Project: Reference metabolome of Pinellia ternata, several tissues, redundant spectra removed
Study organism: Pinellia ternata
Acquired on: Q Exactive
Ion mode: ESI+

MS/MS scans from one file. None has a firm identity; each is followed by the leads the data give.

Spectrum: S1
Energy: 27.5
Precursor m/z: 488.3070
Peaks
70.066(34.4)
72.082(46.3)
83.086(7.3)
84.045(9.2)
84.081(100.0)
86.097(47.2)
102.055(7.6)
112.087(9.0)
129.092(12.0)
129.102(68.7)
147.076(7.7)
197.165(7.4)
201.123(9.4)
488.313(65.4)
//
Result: Fragments with one fitting formula: 147.076 C5H11N2O3+, 129.102 C6H13N2O+, 129.092 C7H13O2+, 112.087 C5H10N3+, 102.055 C4H8NO2+, 86.097 C5H12N+, 84.081 C5H10N+.

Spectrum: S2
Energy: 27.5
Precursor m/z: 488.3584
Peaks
57.034(7.9) [C3H5O+]
67.055(13.5) [C5H7+]
69.034(7.6) [C4H5O+]
69.071(8.3) [C5H9+]
81.071(17.0) [C6H9+]
85.029(10.9) [C4H5O2+]
95.086(22.9) [C7H11+]
97.065(7.0) [C6H9O+]
98.097(23.1) [C6H12N+]
99.081(7.6) [C6H11O+]
142.123(14.8) [C8H16NO+]
308.295(13.0) [C20H38NO+ (loss of C6H12O6)]
326.305(100.0) [C20H40NO2+ (loss of C6H10O5)]
488.359(77.1) [precursor]
//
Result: Tentative composition C26H50NO7+. (p = 0.78)

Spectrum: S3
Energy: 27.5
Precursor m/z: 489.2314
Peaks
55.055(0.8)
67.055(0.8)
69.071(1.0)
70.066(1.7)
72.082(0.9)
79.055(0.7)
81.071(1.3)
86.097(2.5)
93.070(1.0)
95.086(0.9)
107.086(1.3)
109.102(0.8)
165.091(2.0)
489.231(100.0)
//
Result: Fragments with one fitting formula: 165.091 C10H13O2+, 109.102 C8H13+, 107.086 C8H11+, 95.086 C7H11+, 93.070 C7H9+.

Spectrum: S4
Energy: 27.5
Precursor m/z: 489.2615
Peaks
67.055(49.9) [C5H7+]
79.055(34.3) [C6H7+]
81.071(50.8) [C6H9+]
91.055(22.0) [C7H7+]
93.070(41.2) [C7H9+]
95.086(39.7) [C7H11+]
98.985(71.7) [H4O4P+]
107.086(25.9) [C8H11+]
109.102(19.4) [C8H13+]
121.101(23.6) [C9H13+]
155.010(68.6) [C3H8O5P+]
243.211(18.5) [C18H27+]
261.221(31.0) [C18H29O+]
335.258(100.0) [C21H35O3+ (loss of C3H7O5P)]
//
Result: Tentative composition C24H42O8P+. (p = 0.52)

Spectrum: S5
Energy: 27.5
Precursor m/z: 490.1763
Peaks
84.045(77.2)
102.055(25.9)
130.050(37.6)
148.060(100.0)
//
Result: Fragments with one fitting formula: 148.060 C5H10NO4+, 130.050 C5H8NO3+, 102.055 C4H8NO2+, 84.045 C4H6NO+. Candidate ion formulas, none certain: C30H24N3O4+ (score 0.22, explains 93%); C21H34NO8P2+ (score 0.11, explains 93%).

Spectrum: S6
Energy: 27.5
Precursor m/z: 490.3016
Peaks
67.055(44.6) [C5H7+]
79.055(37.5) [C6H7+]
81.071(47.7) [C6H9+]
85.029(26.1) [C4H5O2+]
91.055(33.0) [C7H7+]
93.070(52.7) [C7H9+]
95.086(37.5) [C7H11+]
98.097(27.1)
105.070(26.7) [C8H9+]
107.086(29.8) [C8H11+]
109.102(23.8) [C8H13+]
119.086(24.9) [C9H11+]
275.201(61.6)
328.321(100.0) [C20H42NO2+ (loss of C4H2O7)]
//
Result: Tentative composition C24H44NO9+. (p = 0.64)

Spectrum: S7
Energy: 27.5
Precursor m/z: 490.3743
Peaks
55.055(6.6) [C4H7+]
57.034(8.8) [C3H5O+]
67.055(10.0) [C5H7+]
69.034(5.0) [C4H5O+]
69.071(8.3) [C5H9+]
81.071(11.8) [C6H9+]
85.029(7.8) [C4H5O2+]
95.086(11.0) [C7H11+]
97.029(5.1) [C5H5O2+]
98.097(21.0) [C6H12N+]
142.123(10.6) [C8H16NO+]
310.310(16.1) [C20H40NO+ (loss of C6H12O6)]
328.321(84.3) [C20H42NO2+ (loss of C6H10O5)]
490.374(100.0) [precursor]
//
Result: Tentative composition C26H52NO7+. (p = 0.60)

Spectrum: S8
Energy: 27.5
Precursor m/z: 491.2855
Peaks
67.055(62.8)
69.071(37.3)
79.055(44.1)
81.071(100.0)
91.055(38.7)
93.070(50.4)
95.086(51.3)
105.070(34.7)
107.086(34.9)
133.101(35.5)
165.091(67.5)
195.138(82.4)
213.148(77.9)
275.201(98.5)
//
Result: Fragments with one fitting formula: 165.091 C10H13O2+, 133.101 C10H13+, 107.086 C8H11+, 105.070 C8H9+, 95.086 C7H11+, 93.070 C7H9+, 91.055 C7H7+.

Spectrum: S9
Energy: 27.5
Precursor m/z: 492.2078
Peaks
69.034(9.6) [C4H5O+]
85.029(9.3) [C4H5O2+]
87.045(6.0) [C4H7O2+]
97.029(7.3) [C5H5O2+]
103.055(18.0) [C8H7+]
105.070(21.6) [C8H9+]
115.039(6.5) [C5H7O3+]
131.049(50.7) [C9H7O+]
133.065(100.0) [C9H9O+]
163.075(27.9) [C10H11O2+]
165.055(4.9) [C9H9O3+]
//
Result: [M+NH4]+ of C21H30O12; a weak lead is COc1cc(C=CCO)ccc1OC1OC(COC2OCC(O)(CO)C2O)C(O)C(O)C1O or something close to it. (p = 0.51)

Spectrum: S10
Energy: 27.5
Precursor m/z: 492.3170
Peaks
55.019(12.1) [C3H3O+]
67.055(14.7) [C5H7+]
79.055(11.3) [C6H7+]
81.071(16.5) [C6H9+]
85.029(13.9) [C4H5O2+]
91.055(11.3) [C7H7+]
93.071(10.1) [C7H9+]
95.086(9.8) [C7H11+]
111.081(18.6) [C7H11O+]
133.101(11.1) [C10H13+]
151.112(9.6) [C10H15O+]
165.128(10.7) [C11H17O+]
277.216(100.0)
295.227(92.4) [C18H31O3+ (loss of C6H15NO6)]
//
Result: C24H46NO9+; most likely C24H42O9 as [M+NH4]+. No structure assigned. (p = 0.89)

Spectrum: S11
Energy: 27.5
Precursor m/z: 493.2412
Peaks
331.188(100.0) [C18H28NaO4+ (loss of C6H10O5)]
493.239(91.1) [precursor]
//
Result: Tentative composition C24H38NaO9+. (p = 0.84)

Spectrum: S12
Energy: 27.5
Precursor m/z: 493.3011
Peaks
67.055(62.9) [C5H7+]
69.071(24.1) [C5H9+]
79.055(28.1) [C6H7+]
81.071(83.9) [C6H9+]
91.055(23.2) [C7H7+]
93.070(53.2) [C7H9+]
95.086(39.1) [C7H11+]
107.086(35.9) [C8H11+]
133.101(22.5) [C10H13+]
149.133(34.1) [C11H17+]
195.138(100.0) [C12H19O2+]
213.148(65.3) [C12H21O3+]
277.216(32.5)
295.227(30.3) [C18H31O3+ (loss of C6H14O7)]
//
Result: Tentative composition C24H45O10+. (p = 0.82)

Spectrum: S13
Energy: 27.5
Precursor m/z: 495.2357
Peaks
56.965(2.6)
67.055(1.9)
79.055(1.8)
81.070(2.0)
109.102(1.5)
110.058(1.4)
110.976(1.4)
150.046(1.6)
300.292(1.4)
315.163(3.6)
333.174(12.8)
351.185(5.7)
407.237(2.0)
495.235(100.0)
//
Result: Fragments with one fitting formula: 81.070 C6H9+, 67.055 C5H7+.

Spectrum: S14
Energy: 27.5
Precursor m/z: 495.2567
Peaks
333.203(97.7) [C18H30NaO4+ (loss of C6H10O5)]
495.256(100.0) [precursor]
//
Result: Tentative composition C24H40NaO9+. (p = 0.81)

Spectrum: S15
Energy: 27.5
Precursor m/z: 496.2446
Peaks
72.082(5.0) [C4H10N+]
98.061(5.1) [C5H8NO+]
137.060(5.6) [C8H9O2+]
155.118(11.9) [C8H15N2O+]
201.055(7.3) [C12H9O3+]
233.060(6.2) [C16H9O2+]
265.086(9.0) [C17H13O3+]
292.073(8.4) [C16H10N3O3+]
293.080(10.6) [C18H13O4+]
307.097(16.2) [C19H15O4+ (loss of C8H19N3O2)]
308.068(4.5) [C16H10N3O4+ (loss of C11H24O2)]
325.107(11.4) [C19H17O5+ (loss of C8H17N3O)]
382.165(11.4) [C22H24NO5+ (loss of C5H10N2O)]
496.244(100.0) [precursor]
//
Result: Tentative composition C27H34N3O6+. (p = 0.61).
Structure candidates for C27H33N3O6 [M+H]+, most likely first: 0.10 COc1c2ccc(c1OC)Oc1cc(ccc1O)C=CC(=O)NCCCNCCCCNC(=O)C=C2; 0.06 COc1cc2cc(OC)c1C=CC(=O)NCCCCNCCCNC(=O)C=Cc1ccc(O)c(c1)O2; 0.04 COc1ccc2cc1Oc1cc(cc(OC)c1O)C=CC(=O)NCCCCNCCCNC(=O)C=C2; 0.80 other

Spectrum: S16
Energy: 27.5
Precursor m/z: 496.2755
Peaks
69.034(9.7) [C4H5O+]
79.055(8.4) [C6H7+]
81.071(100.0) [C6H9+]
85.029(83.3) [C4H5O2+]
95.086(21.0) [C7H11+]
97.029(17.4) [C5H5O2+]
99.045(9.9) [C5H7O2+]
103.039(13.7) [C4H7O3+]
109.029(9.2) [C6H5O2+]
127.039(30.3) [C6H7O3+]
137.132(24.8) [C10H17+]
145.050(63.6) [C6H9O4+]
163.060(32.9) [C6H11O5+]
334.275(9.1)
//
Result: [M+NH4]+ of C22H38O11; a weak lead is Jasminoside N, CC(C)=CCCC(C)=CCOC1OC(COC2OC(CO)C(O)C(O)C2O)C(O)C(O)C1O or something close to it. (p = 0.50).
Structure candidates for C22H38O11 [M+NH4]+, most likely first: 0.12 Jasminoside N, CC(C)=CCCC(C)=CCOC1OC(COC2OC(CO)C(O)C(O)C2O)C(O)C(O)C1O; 0.09 C=CC(C)(CCC=C(C)C)OC1OC(CO)C(OC2OC(CO)C(O)C(O)C2O)C(O)C1O; 0.06 CC(C)=CCCC(C)=CCOC1OC(CO)C(OC2OC(CO)C(O)C(O)C2O)C(O)C1O; 0.03 C=CC(C)(CCC=C(C)C)OC1OC(COC2OC(CO)C(O)C(O)C2O)C(O)C(O)C1O (in silico); 0.70 other

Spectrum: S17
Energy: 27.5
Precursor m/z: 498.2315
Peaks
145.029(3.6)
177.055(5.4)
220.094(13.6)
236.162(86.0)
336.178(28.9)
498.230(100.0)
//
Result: Precursor loses C6H10O5 to 336.178. Candidate ion formulas, none certain: C22H37NNaO10+ (score 0.14, explains 86%).

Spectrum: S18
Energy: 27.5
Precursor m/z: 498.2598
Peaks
70.066(10.8) [C4H8N+]
72.082(23.9) [C4H10N+]
84.081(18.6) [C5H10N+]
110.024(7.4) [C5H4NO2+]
112.112(27.4) [C7H14N+]
129.139(5.7) [C7H17N2+]
138.055(5.5) [C7H8NO2+]
145.029(7.8) [C9H5O2+]
155.081(17.8) [C7H11N2O2+]
177.055(11.6) [C10H9O3+]
209.128(5.7) [C11H17N2O2+]
233.128(20.6) [C13H17N2O2+]
304.202(6.6) [C17H26N3O2+ (loss of C10H10O4)]
498.261(100.0) [precursor]
//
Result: C27H36N3O6+; most likely C27H35N3O6 as [M+H]+. No structure assigned. (p = 0.82)

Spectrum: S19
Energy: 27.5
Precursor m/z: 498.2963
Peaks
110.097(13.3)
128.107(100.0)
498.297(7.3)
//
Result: Candidate ion formulas, none certain: C28H40N3O5+ (score 0.50, explains 90%). The first would be C28H39N3O5 as [M+H]+. Assuming C28H40N3O5+: fragment formulas: 128.107 C7H14NO+, 110.097 C7H12N+.

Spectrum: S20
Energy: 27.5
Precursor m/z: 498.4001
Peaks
57.071(38.6) [C4H9+]
71.086(23.2) [C5H11+]
73.065(10.9) [C4H9O+]
85.102(20.5) [C6H13+]
89.060(100.0) [C4H9O2+]
97.101(6.0) [C7H13+]
117.091(6.5) [C6H13O2+]
133.086(60.0) [C6H13O3+]
177.054(6.4)
177.112(21.1) [C8H17O4+]
243.232(11.8) [C15H31O2+]
287.257(6.3)
327.202(16.9) [C14H31O8+ (loss of C11H25N)]
481.373(17.0) [C25H53O8+ (loss of NH3)]
//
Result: [M+NH4]+ of C25H52O8; a weak lead is CCCCCCCCCCCOCCOCCOCCOCCOCCOCCOCCO or something close to it. (p = 0.53).
Structure candidates for C25H52O8 [M+NH4]+, most likely first: 0.53 CCCCCCCCCCCOCCOCCOCCOCCOCCOCCOCCO; 0.47 other

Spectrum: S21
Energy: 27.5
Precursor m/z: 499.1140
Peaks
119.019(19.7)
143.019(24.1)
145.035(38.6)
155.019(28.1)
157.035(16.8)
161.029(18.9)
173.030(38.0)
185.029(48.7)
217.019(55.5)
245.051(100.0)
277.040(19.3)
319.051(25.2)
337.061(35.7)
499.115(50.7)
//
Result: Precursor loses C6H10O5 to 337.061, C6H12O6 to 319.051.

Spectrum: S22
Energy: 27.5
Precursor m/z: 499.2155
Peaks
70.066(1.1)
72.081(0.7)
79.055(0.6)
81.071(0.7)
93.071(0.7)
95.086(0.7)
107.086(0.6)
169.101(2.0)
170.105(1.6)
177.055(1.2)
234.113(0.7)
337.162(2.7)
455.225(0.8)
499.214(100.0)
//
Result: Precursor loses CO2 to 455.225, C6H10O5 to 337.162. Fragments with one fitting formula: 169.101 C13H13+, 107.086 C8H11+, 95.086 C7H11+, 79.055 C6H7+, 72.081 C4H10N+.

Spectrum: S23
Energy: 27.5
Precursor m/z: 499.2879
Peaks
337.235(86.2) [C18H34NaO4+ (loss of C6H10O5)]
499.288(100.0) [precursor]
//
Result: Tentative composition C24H44NaO9+. (p = 0.54)

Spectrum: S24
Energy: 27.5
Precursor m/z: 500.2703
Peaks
57.034(20.1) [C3H5O+]
70.066(28.6)
86.097(9.2)
109.102(29.4) [C8H13+]
127.112(50.7) [C8H15O+]
147.044(12.6) [C9H7O2+]
171.138(100.0) [C10H19O2+]
295.060(13.7)
296.063(25.0)
322.079(10.0)
326.074(11.2)
350.074(12.6)
380.084(21.6)
398.096(22.8)
//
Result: Tentative composition C21H42NO12+. (p = 0.83)

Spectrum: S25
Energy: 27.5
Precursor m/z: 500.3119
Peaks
56.050(2.4) [C3H6N+]
58.066(35.7) [C3H8N+]
130.065(3.8) [C9H8N+]
132.081(3.5) [C9H10N+]
144.081(4.5) [C10H10N+]
146.060(6.9) [C9H8NO+]
159.092(9.6) [C10H11N2+]
188.071(15.1) [C11H10NO2+]
278.212(6.5) [C17H28NO2+]
296.222(7.8) [C17H30NO3+]
314.232(18.9) [C17H32NO4+ (loss of C11H10N2O)]
464.291(3.2) [C28H38N3O3+ (loss of 2 H2O)]
482.301(3.6) [C28H40N3O4+ (loss of H2O)]
500.312(100.0) [precursor]
//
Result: C28H42N3O5+; most likely C28H41N3O5 as [M+H]+. No structure assigned. Class: Carboxylic acids and derivatives. (p = 0.87)

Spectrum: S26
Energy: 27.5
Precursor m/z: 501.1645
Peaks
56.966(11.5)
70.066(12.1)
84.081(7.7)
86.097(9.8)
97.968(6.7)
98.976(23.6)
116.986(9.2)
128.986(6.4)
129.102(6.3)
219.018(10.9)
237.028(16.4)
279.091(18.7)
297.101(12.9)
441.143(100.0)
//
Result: Precursor loses C2H4O2 to 441.143. Fragments with one fitting formula: 129.102 C6H13N2O+, 86.097 C5H12N+.

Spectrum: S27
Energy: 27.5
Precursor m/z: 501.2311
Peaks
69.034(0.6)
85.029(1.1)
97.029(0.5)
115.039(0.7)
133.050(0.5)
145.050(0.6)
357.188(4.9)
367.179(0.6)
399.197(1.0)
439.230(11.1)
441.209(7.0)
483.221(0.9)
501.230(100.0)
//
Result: Precursor loses C2H4O2 to 441.209. Fragments with one fitting formula: 145.050 C6H9O4+, 115.039 C5H7O3+. Candidate ion formulas, none certain: C28H37O6S+ (score 0.25, explains 84%).

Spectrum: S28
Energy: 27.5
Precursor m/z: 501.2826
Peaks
81.071(0.5) [C6H9+]
98.985(1.1)
135.080(0.9) [C9H11O+]
179.141(0.5) [C10H20NaO+]
214.180(1.6)
215.184(0.8)
329.246(0.8) [C20H34NaO2+ (loss of C7H8O5)]
445.257(0.8) [C24H38NaO6+ (loss of C3H4O)]
501.282(100.0) [precursor]
//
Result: Tentative composition C27H42NaO7+. (p = 0.68)

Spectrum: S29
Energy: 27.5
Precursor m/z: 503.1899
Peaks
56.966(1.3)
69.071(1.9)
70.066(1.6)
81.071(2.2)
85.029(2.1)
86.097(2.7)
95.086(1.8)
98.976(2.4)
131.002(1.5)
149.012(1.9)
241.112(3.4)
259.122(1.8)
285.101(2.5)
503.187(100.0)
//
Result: Fragments with one fitting formula: 95.086 C7H11+, 85.029 C4H5O2+, 81.071 C6H9+.
